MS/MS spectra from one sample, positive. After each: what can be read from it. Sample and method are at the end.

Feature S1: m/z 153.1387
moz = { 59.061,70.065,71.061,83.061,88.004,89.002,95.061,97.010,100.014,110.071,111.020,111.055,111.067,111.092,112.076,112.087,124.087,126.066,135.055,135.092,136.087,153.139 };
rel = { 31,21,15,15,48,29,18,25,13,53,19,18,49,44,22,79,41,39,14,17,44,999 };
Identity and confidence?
Best ion formula, uncertain: C9H17N2+. This scan alone may not settle the call. Observed at 426 s.

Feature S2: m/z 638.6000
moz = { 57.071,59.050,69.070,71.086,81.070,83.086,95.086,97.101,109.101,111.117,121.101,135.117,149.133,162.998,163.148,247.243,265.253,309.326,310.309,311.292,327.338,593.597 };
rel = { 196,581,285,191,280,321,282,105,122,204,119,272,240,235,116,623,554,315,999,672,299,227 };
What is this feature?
Fragments with one fitting formula: 163.148 C12H19+, 149.133 C11H17+, 135.117 C10H15+, 121.101 C9H13+, 111.117 C8H15+, 109.101 C8H13+, 97.101 C7H13+, 95.086 C7H11+, 83.086 C6H11+, 81.070 C6H9+, 71.086 C5H11+, 69.070 C5H9+, 59.050 C3H7O+, 57.071 C4H9+. Observed at 428 s.

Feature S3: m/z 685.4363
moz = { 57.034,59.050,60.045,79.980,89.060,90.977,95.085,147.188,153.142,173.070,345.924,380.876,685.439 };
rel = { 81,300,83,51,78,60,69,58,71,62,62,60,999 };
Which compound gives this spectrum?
[M+Na]+ of C42H63O4P, probably Tris(2,4-di-tert-butylphenyl)phosphate, CC(C)(C)c1ccc(OP(=O)(Oc2ccc(C(C)(C)C)cc2C(C)(C)C)Oc2ccc(C(C)(C)C)cc2C(C)(C)C)c(C(C)(C)C)c1. Another ion of the same compound would help confirm this. Confidence 0.80. Observed at 429 s.
Peak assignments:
685.439: precursor
95.085: C7H11+
59.050: C3H7O+
57.034: C3H5O+

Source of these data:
Organism or sample type: Homo sapiens
MS platform: Q Exactive
Method: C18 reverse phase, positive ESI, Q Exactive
Extract: ethanol-water (9:1)
Time: day 6
Material: feces
